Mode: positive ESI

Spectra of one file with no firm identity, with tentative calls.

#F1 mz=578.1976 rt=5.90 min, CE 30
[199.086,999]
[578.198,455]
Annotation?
Ranked ion formulas (unconfirmed): C26H32N3O12+ (56% of fragment height). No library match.

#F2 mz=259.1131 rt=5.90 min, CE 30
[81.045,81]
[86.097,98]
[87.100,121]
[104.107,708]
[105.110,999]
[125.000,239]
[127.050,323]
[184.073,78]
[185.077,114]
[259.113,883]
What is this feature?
The ion is C8H21NO6P+. The selected precursor is its M+1 isotope peak.

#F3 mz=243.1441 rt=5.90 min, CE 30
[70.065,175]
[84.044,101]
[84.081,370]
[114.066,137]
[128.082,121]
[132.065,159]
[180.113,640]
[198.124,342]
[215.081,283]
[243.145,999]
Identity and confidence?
Neutral losses: CH3NO to 198.124. Low-mass fragments fit 132.065 C5H10NO3+, 128.082 C5H10N3O+, 114.066 C4H8N3O+, 84.081 C5H10N+, 70.065 C4H8N+. Often a marker: 84.081 (lysine or pipecolate immonium), 70.065 (proline immonium); isomers are possible. No formula scored well. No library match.

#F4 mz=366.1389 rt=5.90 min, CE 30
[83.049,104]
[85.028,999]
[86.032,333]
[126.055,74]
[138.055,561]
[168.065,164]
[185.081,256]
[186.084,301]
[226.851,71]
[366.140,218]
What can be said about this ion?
Main product ions: 185.081 C9H13O4+, 138.055 C7H8NO2+, 85.028 C4H5O2+. Tentative composition C14H24NO10+. Confidence 0.51.

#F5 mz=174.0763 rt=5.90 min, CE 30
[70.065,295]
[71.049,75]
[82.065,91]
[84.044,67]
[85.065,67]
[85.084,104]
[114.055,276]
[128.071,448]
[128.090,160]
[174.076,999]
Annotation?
Neutral losses: CH2O2 to 128.071, C2H4O2 to 114.055. Fragments: 128.071 C6H10NO2+, 114.055 C5H8NO2+, 70.065 C4H8N+. C7H12NO4+; most likely C7H11NO4 as [M+H]+. No structure assigned. Confidence 0.79.

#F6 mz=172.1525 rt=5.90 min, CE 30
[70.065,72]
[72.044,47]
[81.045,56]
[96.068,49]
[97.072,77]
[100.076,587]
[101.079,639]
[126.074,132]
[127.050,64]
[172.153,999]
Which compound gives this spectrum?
The ion is C9H19N2O+. The selected precursor is its M+1 isotope peak.

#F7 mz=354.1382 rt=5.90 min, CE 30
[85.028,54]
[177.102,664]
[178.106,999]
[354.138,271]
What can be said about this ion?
Neutral losses: C6H8O6 to 178.106. Tentative composition C16H21N2O7+. The selected precursor is its M+1 isotope peak.

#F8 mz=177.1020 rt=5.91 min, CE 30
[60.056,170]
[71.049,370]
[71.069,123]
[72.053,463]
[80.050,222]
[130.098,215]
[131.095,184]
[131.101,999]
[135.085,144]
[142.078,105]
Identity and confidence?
Low-mass fragments fit 80.050 C5H6N+, 71.049 C4H7O+. No formula scored well. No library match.

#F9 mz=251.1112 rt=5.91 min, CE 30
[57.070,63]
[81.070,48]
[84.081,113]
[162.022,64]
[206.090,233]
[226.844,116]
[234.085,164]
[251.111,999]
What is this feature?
Neutral losses: NH3 to 234.085, CH3NO to 206.090. Likely CC1NC(=NCCCC(N)C(=O)O)N=C1O (C9H16N4O3, [M+Na]+). Class: Carboxylic acids and derivatives. Another ion of the same compound would help confirm this. Confidence 0.83.

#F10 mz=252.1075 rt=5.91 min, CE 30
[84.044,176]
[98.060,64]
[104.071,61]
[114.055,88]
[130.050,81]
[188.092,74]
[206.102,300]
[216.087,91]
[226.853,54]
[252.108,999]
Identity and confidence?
Neutral losses: 2 H2O to 216.087, CH2O2 to 206.102, CH2O2 + H2O to 188.092. [M+H]+ of C9H17NO7; best candidate, uncertain: O=C(O)CCC(NCC(O)C(O)CO)C(=O)O. Class: Carboxylic acids and derivatives. Confidence 0.60.
Candidates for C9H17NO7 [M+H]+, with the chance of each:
- O=C(O)CCC(NCC(O)C(O)CO)C(=O)O 0.60
- not listed 0.40

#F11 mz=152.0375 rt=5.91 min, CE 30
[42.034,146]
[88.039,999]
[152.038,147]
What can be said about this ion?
Main product ions: 88.039 C3H6NO2+, 42.034 C2H4N+. Likely S-Methyl-cysteine sulfoxide, C[S+]([O-])CC(N)C(=O)O (C4H9NO3S, [M+H]+). Confidence 0.76.
Candidates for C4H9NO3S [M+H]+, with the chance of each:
- S-Methyl-cysteine sulfoxide, C[S+]([O-])CC(N)C(=O)O 0.76
- not listed 0.24

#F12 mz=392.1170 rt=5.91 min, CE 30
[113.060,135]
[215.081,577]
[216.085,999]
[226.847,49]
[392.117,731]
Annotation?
Neutral losses: C6H8O6 to 216.085. Tentative composition C18H19N2O8+. The selected precursor is its M+1 isotope peak.

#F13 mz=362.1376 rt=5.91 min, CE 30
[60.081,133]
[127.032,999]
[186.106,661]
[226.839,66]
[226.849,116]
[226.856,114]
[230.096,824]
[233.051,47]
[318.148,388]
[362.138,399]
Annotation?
Neutral losses: CO2 to 318.148, C5H8O4 to 230.096, C6H8O6 to 186.106. Tentative composition C14H24N3O6S+. Confidence 0.78.

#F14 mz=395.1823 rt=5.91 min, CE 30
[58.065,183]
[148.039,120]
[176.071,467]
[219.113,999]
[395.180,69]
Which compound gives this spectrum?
Low-mass fragments fit 58.065 C3H8N+. No formula scored well. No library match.

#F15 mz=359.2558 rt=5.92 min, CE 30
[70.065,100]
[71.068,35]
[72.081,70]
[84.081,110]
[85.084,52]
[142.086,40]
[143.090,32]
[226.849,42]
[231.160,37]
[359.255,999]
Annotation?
Low-mass fragments fit 142.086 C7H12NO2+, 84.081 C5H10N+, 72.081 C4H10N+, 70.065 C4H8N+. Often a marker: 84.081 (lysine or pipecolate immonium), 70.065 (proline immonium); isomers are possible. No formula scored well. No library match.
